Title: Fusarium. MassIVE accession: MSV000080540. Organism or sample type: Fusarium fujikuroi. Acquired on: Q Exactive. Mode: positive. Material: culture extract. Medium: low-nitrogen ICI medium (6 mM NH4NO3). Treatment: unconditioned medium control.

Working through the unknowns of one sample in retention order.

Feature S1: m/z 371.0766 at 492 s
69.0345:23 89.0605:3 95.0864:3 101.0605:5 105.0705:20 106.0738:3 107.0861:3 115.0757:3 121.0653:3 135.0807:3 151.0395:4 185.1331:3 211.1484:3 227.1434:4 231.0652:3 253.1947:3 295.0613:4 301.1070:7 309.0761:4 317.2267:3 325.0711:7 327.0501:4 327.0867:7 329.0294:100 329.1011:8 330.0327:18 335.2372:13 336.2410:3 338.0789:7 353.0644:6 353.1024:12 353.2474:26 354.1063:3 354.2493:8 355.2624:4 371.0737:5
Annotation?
Ion formula probably C19H15O8+. This ion alone may not settle the call. Estimated probability 0.77.
Fragment ions: 69.0345 C4H5O+; 105.0705 C8H9+; 151.0395 C8H7O3+; 325.0711 C18H13O6+ (CH2O2 lost); 327.0501 C17H11O7+ (C2H4O lost); 327.0867 C18H15O6+ (CO2 lost); 329.0294 C16H9O8+ (C3H6 lost); 371.0737 precursor

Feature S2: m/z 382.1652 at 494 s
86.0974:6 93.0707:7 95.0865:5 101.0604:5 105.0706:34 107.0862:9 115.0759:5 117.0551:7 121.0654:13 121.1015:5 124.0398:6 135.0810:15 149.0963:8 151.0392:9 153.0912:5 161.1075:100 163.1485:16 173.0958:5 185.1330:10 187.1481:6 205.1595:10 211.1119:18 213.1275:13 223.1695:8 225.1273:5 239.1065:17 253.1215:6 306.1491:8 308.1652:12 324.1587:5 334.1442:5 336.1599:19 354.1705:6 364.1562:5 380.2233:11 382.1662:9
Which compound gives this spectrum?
Ion formula probably C22H24NO5+. Estimated probability 0.65.
Fragment ions: 86.0974 C5H12N+; 93.0707 C7H9+; 95.0865 C7H11+; 101.0604 C5H9O2+; 105.0706 C8H9+; 107.0862 C8H11+; 115.0759 C6H11O2+; 117.0551 C5H9O3+; 121.0654 C8H9O+; 121.1015 C9H13+; 124.0398 C6H6NO2+; 135.0810 C9H11O+; 149.0963 C10H13O+; 151.0392 C8H7O3+; 153.0912 C9H13O2+; 163.1485 C12H19+; 173.0958 C12H13O+; 185.1330 C14H17+; 187.1481 C14H19+; 211.1119 C15H15O+; 213.1275 C15H17O+; 225.1273 C16H17O+; 239.1065 C16H15O2+; 306.1491 C20H20NO2+ (C2H4O3 lost); 308.1652 C20H22NO2+ (C2H2O3 lost); 324.1587 C20H22NO3+ (C2H2O2 lost); 334.1442 C21H20NO3+ (CH4O2 lost); 336.1599 C21H22NO3+ (CH2O2 lost); 354.1705 C21H24NO4+ (CO lost); 364.1562 C22H22NO4+ (H2O lost); 382.1662 precursor

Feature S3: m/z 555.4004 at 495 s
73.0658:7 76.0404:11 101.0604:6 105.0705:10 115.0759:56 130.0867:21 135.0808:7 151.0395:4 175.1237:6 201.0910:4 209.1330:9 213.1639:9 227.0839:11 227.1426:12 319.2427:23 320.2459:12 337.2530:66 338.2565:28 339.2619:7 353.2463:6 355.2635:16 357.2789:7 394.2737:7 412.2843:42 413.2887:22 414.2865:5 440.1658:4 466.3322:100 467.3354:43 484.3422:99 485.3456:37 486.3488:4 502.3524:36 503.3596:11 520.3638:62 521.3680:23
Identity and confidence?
Likely formula C30H51NO7 ([M+NH4]+, ion C30H55N2O7+). Class: Steroids and steroid derivatives. Estimated probability 0.81.
Fragment ions: 73.0658 C4H9O+; 76.0404 C2H6NO2+; 101.0604 C5H9O2+; 105.0705 C8H9+; 115.0759 C6H11O2+; 130.0867 C6H12NO2+; 135.0808 C9H11O+; 175.1237 C11H15N2+; 209.1330 C16H17+; 213.1639 C16H21+; 227.1426 C16H19O+; 320.2459 C16H34NO5+; 353.2463 C19H33N2O4+; 412.2843 C23H40O6+•; 413.2887 C23H41O6+; 466.3322 C30H44NO3+ (H11NO4 lost); 484.3422 C30H46NO4+ (H9NO3 lost); 502.3524 C30H48NO5+ (2 H2O + NH3 lost); 503.3596 C30H49NO5+•; 520.3638 C30H50NO6+ (H2O + NH3 lost)

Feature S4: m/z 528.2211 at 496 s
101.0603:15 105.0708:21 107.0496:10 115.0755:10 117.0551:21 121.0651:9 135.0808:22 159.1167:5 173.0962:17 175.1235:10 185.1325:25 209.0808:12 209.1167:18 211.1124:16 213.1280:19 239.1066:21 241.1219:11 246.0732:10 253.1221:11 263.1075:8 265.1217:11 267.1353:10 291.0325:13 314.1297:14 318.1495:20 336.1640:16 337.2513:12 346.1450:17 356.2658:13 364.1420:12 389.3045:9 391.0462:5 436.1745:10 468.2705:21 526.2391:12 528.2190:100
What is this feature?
Ion formula probably C26H35NNaO9+. This ion alone may not settle the call. Estimated probability 0.51.
Fragment ions: 101.0603 C5H9O2+; 105.0708 C8H9+; 107.0496 C7H7O+; 115.0755 C6H11O2+; 117.0551 C5H9O3+; 121.0651 C8H9O+; 135.0808 C9H11O+; 159.1167 C12H15+; 173.0962 C12H13O+; 185.1325 C14H17+; 209.0808 C11H13O4+; 211.1124 C15H15O+; 213.1280 C15H17O+; 239.1066 C16H15O2+; 246.0732 C11H13NNaO4+; 263.1075 C18H15O2+; 267.1353 C16H20NaO2+; 336.1640 C12H27NNaO8+; 364.1420 C18H22NO7+; 528.2190 precursor

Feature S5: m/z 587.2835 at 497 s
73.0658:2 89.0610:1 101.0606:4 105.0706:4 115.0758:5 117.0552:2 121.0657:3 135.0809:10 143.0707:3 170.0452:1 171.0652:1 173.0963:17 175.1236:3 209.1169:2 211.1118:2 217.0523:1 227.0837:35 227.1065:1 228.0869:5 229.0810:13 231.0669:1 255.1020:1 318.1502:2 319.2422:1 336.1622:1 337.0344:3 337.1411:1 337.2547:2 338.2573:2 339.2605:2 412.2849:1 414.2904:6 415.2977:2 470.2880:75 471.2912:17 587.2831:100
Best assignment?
Ion formula probably C30H44NaO10+. Estimated probability 0.54.
Fragment ions: 101.0606 C5H9O2+; 105.0706 C8H9+; 115.0758 C6H11O2+; 121.0657 C8H9O+; 135.0809 C9H11O+; 173.0963 C12H13O+; 470.2880 C25H42O8+•; 587.2831 precursor

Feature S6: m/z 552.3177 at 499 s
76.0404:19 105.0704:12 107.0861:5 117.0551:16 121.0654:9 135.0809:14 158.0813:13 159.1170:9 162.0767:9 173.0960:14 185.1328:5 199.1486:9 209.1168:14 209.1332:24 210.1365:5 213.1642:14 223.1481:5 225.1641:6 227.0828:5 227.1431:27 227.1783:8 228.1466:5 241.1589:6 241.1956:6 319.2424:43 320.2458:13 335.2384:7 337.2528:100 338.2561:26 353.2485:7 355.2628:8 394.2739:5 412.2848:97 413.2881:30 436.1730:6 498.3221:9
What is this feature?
Fragments with one fitting formula: 159.1170 C12H15+, 121.0654 C8H9O+, 117.0551 C5H9O3+, 105.0704 C8H9+, 76.0404 C2H6NO2+. No confident formula. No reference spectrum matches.

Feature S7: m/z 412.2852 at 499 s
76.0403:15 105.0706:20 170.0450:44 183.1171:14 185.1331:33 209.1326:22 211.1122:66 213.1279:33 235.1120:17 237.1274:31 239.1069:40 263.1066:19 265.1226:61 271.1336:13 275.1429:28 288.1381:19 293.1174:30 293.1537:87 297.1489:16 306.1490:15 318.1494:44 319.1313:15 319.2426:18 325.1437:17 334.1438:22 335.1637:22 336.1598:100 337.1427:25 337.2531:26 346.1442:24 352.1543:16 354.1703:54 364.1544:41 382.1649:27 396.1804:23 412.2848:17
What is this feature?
Ion formula probably C26H38NO3+. This scan alone may not settle the call. Much of the strong signal is not assigned to this ion.

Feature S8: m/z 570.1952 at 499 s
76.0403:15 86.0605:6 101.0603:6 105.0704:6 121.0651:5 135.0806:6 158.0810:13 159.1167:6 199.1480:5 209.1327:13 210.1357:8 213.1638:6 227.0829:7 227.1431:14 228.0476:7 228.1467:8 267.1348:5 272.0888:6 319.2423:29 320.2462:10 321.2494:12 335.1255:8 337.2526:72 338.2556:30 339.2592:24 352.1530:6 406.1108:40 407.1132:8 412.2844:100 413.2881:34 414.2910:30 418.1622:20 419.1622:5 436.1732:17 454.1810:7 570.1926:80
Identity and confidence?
Ion formula probably C27H33NNaO11+. This ion alone may not settle the call.

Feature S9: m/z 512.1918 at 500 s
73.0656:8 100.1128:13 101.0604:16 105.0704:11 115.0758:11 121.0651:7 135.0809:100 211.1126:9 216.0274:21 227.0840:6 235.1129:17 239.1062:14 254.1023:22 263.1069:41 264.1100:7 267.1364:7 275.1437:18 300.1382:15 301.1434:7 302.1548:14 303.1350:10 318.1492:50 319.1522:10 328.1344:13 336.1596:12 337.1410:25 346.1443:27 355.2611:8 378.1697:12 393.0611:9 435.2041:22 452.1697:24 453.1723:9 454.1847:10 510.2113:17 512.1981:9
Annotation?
Losses from the precursor: C6H8O6 to 336.1596. Formula candidates: C27H30NO9+ (score 0.58, explains 90%). Assuming C27H30NO9+: fragments: 452.1697 C25H26NO7+, 378.1697 C23H24NO4+, 346.1443 C22H20NO3+, 336.1596 C21H22NO3+, 328.1344 C22H18NO2+, 318.1492 C21H20NO2+, 302.1548 C21H20NO+, 301.1434 C18H21O4+, 300.1382 C21H18NO+, 275.1437 C20H19O+, 263.1069 C18H15O2+, 254.1023 C12H16NO5+, 239.1062 C16H15O2+, 235.1129 C17H15O+, 211.1126 C15H15O+, 135.0809 C9H11O+, 121.0651 C8H9O+, 115.0758 C6H11O2+, 105.0704 C8H9+, 101.0604 C5H9O2+, 100.1128 C6H14N+, 73.0656 C4H9O+. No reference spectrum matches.

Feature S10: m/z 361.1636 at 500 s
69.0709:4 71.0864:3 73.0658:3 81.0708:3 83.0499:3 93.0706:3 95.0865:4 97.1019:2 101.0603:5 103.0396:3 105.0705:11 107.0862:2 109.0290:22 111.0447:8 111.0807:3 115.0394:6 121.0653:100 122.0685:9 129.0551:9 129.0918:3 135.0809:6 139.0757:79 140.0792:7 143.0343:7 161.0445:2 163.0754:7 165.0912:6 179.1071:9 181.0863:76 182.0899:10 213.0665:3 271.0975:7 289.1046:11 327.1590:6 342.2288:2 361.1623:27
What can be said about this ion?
Ion formula probably C20H25O6+. Estimated probability 0.65.
Fragment ions: 69.0709 C5H9+; 95.0865 C7H11+; 101.0603 C5H9O2+; 105.0705 C8H9+; 109.0290 C6H5O2+; 111.0447 C6H7O2+; 115.0394 C5H7O3+; 121.0653 C8H9O+; 129.0551 C6H9O3+; 135.0809 C9H11O+; 139.0757 C8H11O2+; 143.0343 C6H7O4+; 163.0754 C10H11O2+; 165.0912 C10H13O2+; 179.1071 C11H15O2+; 181.0863 C10H13O3+; 271.0975 C16H15O4+ (C4H10O2 lost); 361.1623 precursor

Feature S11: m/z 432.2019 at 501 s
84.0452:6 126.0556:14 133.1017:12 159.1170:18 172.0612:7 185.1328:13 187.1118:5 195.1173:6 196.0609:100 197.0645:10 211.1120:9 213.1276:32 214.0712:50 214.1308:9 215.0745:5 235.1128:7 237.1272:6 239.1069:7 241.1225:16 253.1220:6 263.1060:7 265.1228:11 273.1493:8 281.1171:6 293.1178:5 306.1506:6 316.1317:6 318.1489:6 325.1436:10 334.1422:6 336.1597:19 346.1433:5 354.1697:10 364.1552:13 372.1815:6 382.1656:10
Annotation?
Likely calcium adduct ion: CaC17H34N3O7+. Estimated probability 0.56.

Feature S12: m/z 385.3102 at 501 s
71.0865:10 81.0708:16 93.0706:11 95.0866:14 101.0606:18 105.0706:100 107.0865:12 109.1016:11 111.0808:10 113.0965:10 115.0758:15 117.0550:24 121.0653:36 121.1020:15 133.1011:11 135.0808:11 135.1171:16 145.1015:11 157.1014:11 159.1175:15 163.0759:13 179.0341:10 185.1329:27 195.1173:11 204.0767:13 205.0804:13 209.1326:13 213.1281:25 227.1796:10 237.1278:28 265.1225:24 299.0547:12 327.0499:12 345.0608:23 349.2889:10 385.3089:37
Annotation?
Ion formula probably C26H41O2+. Estimated probability 0.60.
Fragment ions: 71.0865 C5H11+; 81.0708 C6H9+; 93.0706 C7H9+; 95.0866 C7H11+; 101.0606 C5H9O2+; 105.0706 C8H9+; 107.0865 C8H11+; 109.1016 C8H13+; 111.0808 C7H11O+; 113.0965 C7H13O+; 115.0758 C6H11O2+; 121.0653 C8H9O+; 121.1020 C9H13+; 133.1011 C10H13+; 135.0808 C9H11O+; 135.1171 C10H15+; 145.1015 C11H13+; 157.1014 C12H13+; 159.1175 C12H15+; 163.0759 C10H11O2+; 185.1329 C14H17+; 195.1173 C15H15+; 209.1326 C16H17+; 213.1281 C15H17O+; 227.1796 C17H23+; 349.2889 C26H37+ (2 H2O lost); 385.3089 precursor

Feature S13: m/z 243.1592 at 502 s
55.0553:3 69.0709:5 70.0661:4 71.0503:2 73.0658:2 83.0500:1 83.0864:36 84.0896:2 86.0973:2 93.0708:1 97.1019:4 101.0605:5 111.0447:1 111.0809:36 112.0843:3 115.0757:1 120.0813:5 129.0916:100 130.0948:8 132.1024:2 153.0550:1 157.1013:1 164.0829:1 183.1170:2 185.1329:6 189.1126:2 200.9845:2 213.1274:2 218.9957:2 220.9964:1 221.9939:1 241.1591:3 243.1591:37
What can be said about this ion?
Likely formula C13H22O4 ([M+H]+, ion C13H23O4+). Estimated probability 0.83.
Fragment ions: 69.0709 C5H9+; 83.0864 C6H11+; 101.0605 C5H9O2+; 111.0809 C7H11O+; 129.0916 C7H13O2+; 243.1591 precursor

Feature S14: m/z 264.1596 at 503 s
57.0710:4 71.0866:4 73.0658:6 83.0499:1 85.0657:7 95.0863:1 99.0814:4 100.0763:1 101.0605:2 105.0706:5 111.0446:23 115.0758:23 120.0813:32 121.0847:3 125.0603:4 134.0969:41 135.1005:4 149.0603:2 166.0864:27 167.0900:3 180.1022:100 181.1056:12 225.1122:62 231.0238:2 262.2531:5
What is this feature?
Likely formula C15H21NO3 ([M+H]+, ion C15H22NO3+). Estimated probability 0.75.
Fragment ions: 71.0866 C5H11+; 73.0658 C4H9O+; 85.0657 C5H9O+; 105.0706 C8H9+; 111.0446 C6H7O2+; 115.0758 C6H11O2+; 120.0813 C8H10N+; 134.0969 C9H12N+; 166.0864 C9H12NO2+ (C6H10O lost); 180.1022 C10H14NO2+ (C5H8O lost)

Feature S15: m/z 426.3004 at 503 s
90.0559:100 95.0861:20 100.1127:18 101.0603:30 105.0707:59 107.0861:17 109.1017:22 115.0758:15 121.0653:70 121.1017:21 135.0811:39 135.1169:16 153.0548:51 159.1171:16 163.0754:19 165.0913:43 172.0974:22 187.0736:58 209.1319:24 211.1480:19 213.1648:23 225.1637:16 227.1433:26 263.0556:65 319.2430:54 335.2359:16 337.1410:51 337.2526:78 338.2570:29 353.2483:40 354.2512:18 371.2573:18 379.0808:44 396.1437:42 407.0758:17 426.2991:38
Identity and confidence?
Likely formula C27H43NO5 ([M+H-2H2O]+, ion C27H40NO3+). Class: Steroids and steroid derivatives. Estimated probability 0.85.
Fragment ions: 90.0559 C3H8NO2+; 95.0861 C7H11+; 100.1127 C6H14N+; 101.0603 C5H9O2+; 105.0707 C8H9+; 107.0861 C8H11+; 109.1017 C8H13+; 115.0758 C6H11O2+; 121.0653 C8H9O+; 121.1017 C9H13+; 135.0811 C9H11O+; 135.1169 C10H15+; 153.0548 C8H9O3+; 159.1171 C12H15+; 163.0754 C10H11O2+; 165.0913 C10H13O2+; 172.0974 C8H14NO3+; 209.1319 C16H17+; 211.1480 C16H19+; 213.1648 C16H21+; 225.1637 C17H21+; 227.1433 C16H19O+; 319.2430 C24H31+; 337.2526 C24H33O+ (C3H7NO2 lost); 353.2483 C24H33O2+ (C3H7NO lost); 371.2573 C24H35O3+ (C3H5N lost); 426.2991 precursor

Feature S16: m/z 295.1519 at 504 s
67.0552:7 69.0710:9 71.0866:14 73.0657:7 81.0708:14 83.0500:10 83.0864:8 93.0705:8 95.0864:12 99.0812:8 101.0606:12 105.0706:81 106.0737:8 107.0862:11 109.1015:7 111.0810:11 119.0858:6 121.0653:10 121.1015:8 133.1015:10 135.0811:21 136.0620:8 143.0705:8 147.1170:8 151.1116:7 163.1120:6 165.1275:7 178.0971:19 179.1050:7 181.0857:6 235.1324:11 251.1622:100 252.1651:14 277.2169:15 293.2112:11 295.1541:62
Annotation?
Likely formula C14H24O5 ([M+Na]+, ion C14H24NaO5+). Estimated probability 0.78.
Fragment ions: 67.0552 C5H7+; 69.0710 C5H9+; 71.0866 C5H11+; 73.0657 C4H9O+; 81.0708 C6H9+; 83.0500 C5H7O+; 83.0864 C6H11+; 93.0705 C7H9+; 95.0864 C7H11+; 99.0812 C6H11O+; 101.0606 C5H9O2+; 105.0706 C8H9+; 107.0862 C8H11+; 109.1015 C8H13+; 111.0810 C7H11O+; 119.0858 C9H11+; 121.0653 C8H9O+; 121.1015 C9H13+; 133.1015 C10H13+; 135.0811 C9H11O+; 143.0705 C7H11O3+; 147.1170 C11H15+; 151.1116 C10H15O+; 163.1120 C11H15O+; 165.1275 C11H17O+; 179.1050 C9H16NaO2+; 181.0857 C10H13O3+; 235.1324 C12H20NaO3+ (C2H4O2 lost); 251.1622 C13H24NaO3+ (CO2 lost); 295.1541 precursor
